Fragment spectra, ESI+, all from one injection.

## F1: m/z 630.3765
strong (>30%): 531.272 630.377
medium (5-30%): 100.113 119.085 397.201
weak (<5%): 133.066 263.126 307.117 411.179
By mass alone: 119.085 C9H11+, 100.113 C6H14N+. Tentative formulas, best first: C39H52NO6+, score 0.18; C32H57NO9P+, score 0.09. Retention time: 2.6 min.

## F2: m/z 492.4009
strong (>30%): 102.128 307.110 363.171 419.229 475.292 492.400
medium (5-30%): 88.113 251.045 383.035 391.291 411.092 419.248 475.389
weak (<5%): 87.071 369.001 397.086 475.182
The ion is C28H55NNaO4+. This ion alone may not settle the call. Much of the strong signal is not assigned to this ion. Retention time: 2.8 min.

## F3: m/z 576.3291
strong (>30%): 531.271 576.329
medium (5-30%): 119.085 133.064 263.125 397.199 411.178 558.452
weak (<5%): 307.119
Losses from the precursor: C2H7N to 531.271. By mass alone: 119.085 C9H11+. Retention time: 2.8 min.

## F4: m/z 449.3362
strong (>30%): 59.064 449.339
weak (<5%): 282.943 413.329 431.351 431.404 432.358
The ion is C26H45N2O4+. This ion alone may not settle the call. Retention time: 3.0 min.

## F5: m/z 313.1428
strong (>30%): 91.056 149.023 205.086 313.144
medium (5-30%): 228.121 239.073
Likely Benzyl butyl phthalate, CCCCOC(=O)c1ccccc1C(=O)OCc1ccccc1 or a close isomer (C19H20O4, [M+H]+). A better scan would help confirm this. Retention time: 3.2 min.
Possible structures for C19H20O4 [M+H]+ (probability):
- Benzyl butyl phthalate, CCCCOC(=O)c1ccccc1C(=O)OCc1ccccc1, p=80%
- something else, p=20%
Peak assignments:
- 313.144 C19H21O4+ (precursor)
- 205.086 C12H13O3+
- 149.023 C8H5O3+

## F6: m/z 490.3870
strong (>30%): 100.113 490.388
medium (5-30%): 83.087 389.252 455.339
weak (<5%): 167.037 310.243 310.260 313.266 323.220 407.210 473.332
Likely formula C30H51NO4 ([M+H]+, ion C30H52NO4+). Likely class: Steroids and steroid derivatives. A better scan would help confirm this. Retention time: 3.2 min.
Peak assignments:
- 490.388 C30H52NO4+ (precursor)
- 323.220 C19H31O4+
- 100.113 C6H14N+

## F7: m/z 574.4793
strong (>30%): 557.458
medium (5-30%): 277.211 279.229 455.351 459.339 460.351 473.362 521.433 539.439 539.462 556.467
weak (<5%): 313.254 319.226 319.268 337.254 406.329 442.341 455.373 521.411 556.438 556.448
Best ion formula, uncertain: C36H64NO4+. A better scan would help confirm this. Retention time: 3.4 min.
Peak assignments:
- 557.458 C36H61O4+ (loss of NH3)
- 521.433 C36H57O2+ (loss of 2 H2O + NH3)
- 473.362 C30H49O4+

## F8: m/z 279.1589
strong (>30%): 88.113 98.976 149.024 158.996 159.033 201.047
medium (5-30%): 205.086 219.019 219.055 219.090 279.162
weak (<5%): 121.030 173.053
Probably not a sample metabolite as such: calcium adduct ion, CaC10H27N2O4+. Retention time: 3.7 min.

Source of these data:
Source: Homo sapiens
Material: plasma
Method: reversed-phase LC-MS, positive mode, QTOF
Treatment: rest
Clinical group: scleroderma with PAH
Project: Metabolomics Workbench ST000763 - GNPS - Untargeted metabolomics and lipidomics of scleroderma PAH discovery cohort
